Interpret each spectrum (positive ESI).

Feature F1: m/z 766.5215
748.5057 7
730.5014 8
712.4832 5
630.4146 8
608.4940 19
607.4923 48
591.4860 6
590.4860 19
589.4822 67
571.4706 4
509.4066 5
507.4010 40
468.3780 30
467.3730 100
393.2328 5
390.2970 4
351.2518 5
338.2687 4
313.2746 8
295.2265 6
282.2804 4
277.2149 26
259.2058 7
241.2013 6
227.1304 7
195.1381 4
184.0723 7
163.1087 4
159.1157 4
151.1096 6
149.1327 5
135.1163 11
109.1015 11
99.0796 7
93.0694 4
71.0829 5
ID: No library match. No formula scored well. By mass alone: 149.1327 C11H17+, 135.1163 C10H15+, 109.1015 C8H13+. tR 7.7 min.

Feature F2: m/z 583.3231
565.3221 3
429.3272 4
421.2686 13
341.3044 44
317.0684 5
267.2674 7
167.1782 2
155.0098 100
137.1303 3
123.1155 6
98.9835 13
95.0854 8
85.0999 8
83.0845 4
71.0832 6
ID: Likely the lipid LPI 18:0 (C27H53O12P, [M+H-H2O]+). tR 7.7 min.
Peak assignments: 421.2686 C21H42O6P+ | 341.3044 C21H41O3+ | 267.2674 C18H35O+ | 155.0098 C3H8O5P+ | 123.1155 C9H15+ | 98.9835 H4O4P+ | 95.0854 C7H11+ | 85.0999 C6H13+

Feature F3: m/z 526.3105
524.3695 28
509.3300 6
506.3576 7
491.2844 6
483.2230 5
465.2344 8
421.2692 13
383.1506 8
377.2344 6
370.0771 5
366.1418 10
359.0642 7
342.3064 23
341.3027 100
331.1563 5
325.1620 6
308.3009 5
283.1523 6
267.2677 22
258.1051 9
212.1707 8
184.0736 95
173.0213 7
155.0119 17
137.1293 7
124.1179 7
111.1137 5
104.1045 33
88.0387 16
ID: A weak lead: LPS 18:0, C24H48NO9P, [M+H]+. tR 7.6 min.
Peak assignments: 421.2692 C21H42O6P+ | 341.3027 C21H41O3+ | 283.1523 C15H23O5+ | 267.2677 C18H35O+ | 88.0387 C3H6NO2+

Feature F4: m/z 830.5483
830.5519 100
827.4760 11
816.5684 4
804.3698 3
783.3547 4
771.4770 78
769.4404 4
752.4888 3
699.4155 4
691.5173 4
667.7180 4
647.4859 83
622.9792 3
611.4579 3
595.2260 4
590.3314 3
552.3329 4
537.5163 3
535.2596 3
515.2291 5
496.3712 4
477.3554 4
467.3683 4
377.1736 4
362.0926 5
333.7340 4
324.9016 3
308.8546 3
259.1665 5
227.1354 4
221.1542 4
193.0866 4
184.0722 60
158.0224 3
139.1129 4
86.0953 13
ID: Likely the lipid PC 34:1;O3 (C42H82NO11P, [M+Na]+). A better scan would help confirm this. tR 7.9 min.
Peak assignments: 830.5519 precursor | 771.4770 C39H73NaO11P+ | 699.4155 C35H65NaO10P+ | 691.5173 C36H77NaO8P+ | 86.0953 C5H12N+

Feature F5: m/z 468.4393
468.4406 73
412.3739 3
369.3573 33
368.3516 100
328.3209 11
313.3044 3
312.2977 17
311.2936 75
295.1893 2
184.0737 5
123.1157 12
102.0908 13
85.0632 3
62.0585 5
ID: Tentatively CCCCCCCCCCCCCCCCCC(=O)OCCN1C(C)(C)CC(O)CC1(C)C or a related isomer (C29H57NO3, [M+H]+). Class: Fatty Acyls. tR 7.7 min.
Possible structures for C29H57NO3 [M+H]+ (probability): CCCCCCCCCCCCCCCCCC(=O)OCCN1C(C)(C)CC(O)CC1(C)C 0.62 | not listed 0.38
Peak assignments: 468.4406 precursor | 368.3516 C23H46NO2+ | 328.3209 C20H42NO2+ | 311.2936 C20H39O2+ | 123.1157 C9H15+ | 102.0908 C5H12NO+

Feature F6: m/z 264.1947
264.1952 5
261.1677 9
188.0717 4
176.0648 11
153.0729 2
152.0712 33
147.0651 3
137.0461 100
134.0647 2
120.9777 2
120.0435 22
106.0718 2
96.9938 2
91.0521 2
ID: Tentative composition C16H26NO2+. A better scan would help confirm this. tR 7.8 min.
Peak assignments: 264.1952 precursor | 137.0461 C7H7NO2+• | 120.0435 C7H6NO+

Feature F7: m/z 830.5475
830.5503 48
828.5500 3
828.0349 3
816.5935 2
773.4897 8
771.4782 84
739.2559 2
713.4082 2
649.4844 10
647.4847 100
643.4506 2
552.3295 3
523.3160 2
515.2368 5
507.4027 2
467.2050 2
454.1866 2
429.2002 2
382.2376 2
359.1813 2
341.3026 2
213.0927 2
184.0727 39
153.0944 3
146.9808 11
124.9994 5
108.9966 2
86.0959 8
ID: Likely the lipid PC 34:1;O3 (C42H82NO11P, [M+Na]+). A better scan would help confirm this. tR 7.8 min.
Peak assignments: 830.5503 precursor | 773.4897 C39H75NaO11P+ | 771.4782 C39H73NaO11P+ | 515.2368 C23H41NaO9P+ | 146.9808 C2H5NaO4P+ | 86.0959 C5H12N+

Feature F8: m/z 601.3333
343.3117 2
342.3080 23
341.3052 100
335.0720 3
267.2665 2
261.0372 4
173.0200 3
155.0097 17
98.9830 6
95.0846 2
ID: Likely the lipid LPI 18:0 (C27H53O12P, [M+H]+). tR 7.6 min.
Peak assignments: 341.3052 C21H41O3+ | 155.0097 C3H8O5P+ | 98.9830 H4O4P+

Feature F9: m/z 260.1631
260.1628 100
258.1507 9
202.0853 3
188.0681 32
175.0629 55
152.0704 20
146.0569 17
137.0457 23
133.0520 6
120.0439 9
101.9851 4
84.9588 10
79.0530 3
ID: [M+H]+ of C16H21NO2; best candidate, uncertain: 2-heptyl-3-hydroxy-4(1H)-Quinolone, CCCCCCCc1nc2ccccc2c(O)c1O. Class: Quinolines and derivatives. tR 7.9 min.
Possible structures for C16H21NO2 [M+H]+ (probability): 2-heptyl-3-hydroxy-4(1H)-Quinolone, CCCCCCCc1nc2ccccc2c(O)c1O 0.53 | 2-heptan-2-yl-3-hydroxy-1H-quinolin-4-one, CCCCCC(C)c1[nH]c2ccccc2c(=O)c1O 0.12 | not listed 0.35
Peak assignments: 260.1628 precursor | 202.0853 C12H12NO2+ | 175.0629 C10H9NO2+• | 152.0704 C8H10NO2+ | 137.0457 C7H7NO2+• | 133.0520 C8H7NO+• | 120.0439 C7H6NO+ | 79.0530 C6H7+

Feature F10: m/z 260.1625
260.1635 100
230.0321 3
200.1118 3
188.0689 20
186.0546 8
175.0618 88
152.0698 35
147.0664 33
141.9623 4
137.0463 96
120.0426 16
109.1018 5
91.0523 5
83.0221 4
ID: [M+H]+ of C16H21NO2; best candidate, uncertain: 2-heptyl-3-hydroxy-4(1H)-Quinolone, CCCCCCCc1nc2ccccc2c(O)c1O. Class: Quinolines and derivatives. tR 7.8 min.
Possible structures for C16H21NO2 [M+H]+ (probability): 2-heptyl-3-hydroxy-4(1H)-Quinolone, CCCCCCCc1nc2ccccc2c(O)c1O 0.54 | 2-heptan-2-yl-3-hydroxy-1H-quinolin-4-one, CCCCCC(C)c1[nH]c2ccccc2c(=O)c1O 0.12 | not listed 0.34
Peak assignments: 260.1635 precursor | 188.0689 C11H10NO2+ | 175.0618 C10H9NO2+• | 152.0698 C8H10NO2+ | 147.0664 C9H9NO+• | 137.0463 C7H7NO2+• | 120.0426 C7H6NO+ | 109.1018 C8H13+

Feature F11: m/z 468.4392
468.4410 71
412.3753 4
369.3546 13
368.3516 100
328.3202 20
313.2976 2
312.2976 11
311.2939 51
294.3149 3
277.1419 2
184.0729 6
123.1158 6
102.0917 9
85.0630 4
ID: Tentatively CCCCCCCCCCCCCCCCCC(=O)OCCN1C(C)(C)CC(O)CC1(C)C or a related isomer (C29H57NO3, [M+H]+). Class: Fatty Acyls. tR 7.7 min.
Possible structures for C29H57NO3 [M+H]+ (probability): CCCCCCCCCCCCCCCCCC(=O)OCCN1C(C)(C)CC(O)CC1(C)C 0.62 | not listed 0.38
Peak assignments: 468.4410 precursor | 368.3516 C23H46NO2+ | 328.3202 C20H42NO2+ | 311.2939 C20H39O2+ | 123.1158 C9H15+ | 102.0917 C5H12NO+

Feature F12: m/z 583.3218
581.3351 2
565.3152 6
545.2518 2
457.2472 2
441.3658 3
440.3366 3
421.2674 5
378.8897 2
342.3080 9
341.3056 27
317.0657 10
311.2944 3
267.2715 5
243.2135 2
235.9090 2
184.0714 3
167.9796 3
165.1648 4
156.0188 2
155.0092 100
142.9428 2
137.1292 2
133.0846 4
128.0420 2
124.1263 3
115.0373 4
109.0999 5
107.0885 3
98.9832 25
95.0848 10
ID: Likely the lipid LPI 18:0 (C27H53O12P, [M+H-H2O]+). tR 7.7 min.
Peak assignments: 421.2674 C21H42O6P+ | 341.3056 C21H41O3+ | 155.0092 C3H8O5P+ | 133.0846 C6H13O3+ | 115.0373 C5H7O3+ | 109.0999 C8H13+ | 98.9832 H4O4P+ | 95.0848 C7H11+

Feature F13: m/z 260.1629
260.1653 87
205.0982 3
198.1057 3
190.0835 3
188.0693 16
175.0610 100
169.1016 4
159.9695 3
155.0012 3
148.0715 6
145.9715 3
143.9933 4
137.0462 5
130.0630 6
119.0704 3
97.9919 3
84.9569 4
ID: C16H22NO2+; most likely C16H21NO2 as [M+H]+. No structure assigned. tR 7.7 min.
Possible structures for C16H21NO2 [M+H]+ (probability): 2-heptyl-3-hydroxy-4(1H)-Quinolone, CCCCCCCc1nc2ccccc2c(O)c1O 0.32 | not listed 0.68
Peak assignments: 260.1653 precursor | 188.0693 C11H10NO2+ | 175.0610 C10H9NO2+•

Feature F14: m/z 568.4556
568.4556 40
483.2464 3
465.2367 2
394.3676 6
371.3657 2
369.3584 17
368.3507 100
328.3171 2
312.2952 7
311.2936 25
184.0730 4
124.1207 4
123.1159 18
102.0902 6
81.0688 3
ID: C33H62NO6+; most likely C33H61NO6 as [M+H]+. No structure assigned. tR 7.9 min.
Possible structures for C33H61NO6 [M+H]+ (probability): CCCCCCCCCCCCCCCCCC(=O)OCCN1C(C)(C)CC(OC(=O)CCC(=O)O)CC1(C)C (in silico) 0.21 | not listed 0.79
Peak assignments: 568.4556 precursor | 394.3676 C25H48NO2+ | 368.3507 C23H46NO2+ | 311.2936 C20H39O2+ | 123.1159 C9H15+ | 102.0902 C5H12NO+

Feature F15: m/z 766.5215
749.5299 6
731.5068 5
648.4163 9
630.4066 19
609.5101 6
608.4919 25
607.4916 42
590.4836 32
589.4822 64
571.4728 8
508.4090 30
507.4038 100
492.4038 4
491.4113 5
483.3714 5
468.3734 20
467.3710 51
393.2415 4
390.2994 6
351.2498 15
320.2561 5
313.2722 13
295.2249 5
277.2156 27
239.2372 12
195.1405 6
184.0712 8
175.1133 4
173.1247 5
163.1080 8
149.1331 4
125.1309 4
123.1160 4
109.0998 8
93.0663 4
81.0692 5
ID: A weak lead: PE 34:1;O3, C39H76NO11P, [M+H]+. tR 7.7 min.
Peak assignments: 648.4163 C33H63NO9P+ | 609.5101 C37H69O6+ | 608.4919 C37H69O4P+• | 607.4916 C37H67O6+ | 589.4822 C37H65O5+ | 571.4728 C37H63O4+ | 507.4038 C31H55O5+ | 467.3710 C28H51O5+ | 390.2994 C24H40NO3+ | 351.2498 C21H35O4+ | 320.2561 C20H34NO2+ | 313.2722 C19H37O3+ | 295.2249 C18H31O3+ | 277.2156 C18H29O2+ | 239.2372 C16H31O+ | 184.0712 C5H15NO4P+ | 123.1160 C9H15+ | 109.0998 C8H13+ | 81.0692 C6H9+

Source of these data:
MS platform: impact
Medium: SCFM1 with 0.5% porcine gastric mucin
Run type: medium control
Time: 72 h
Dataset: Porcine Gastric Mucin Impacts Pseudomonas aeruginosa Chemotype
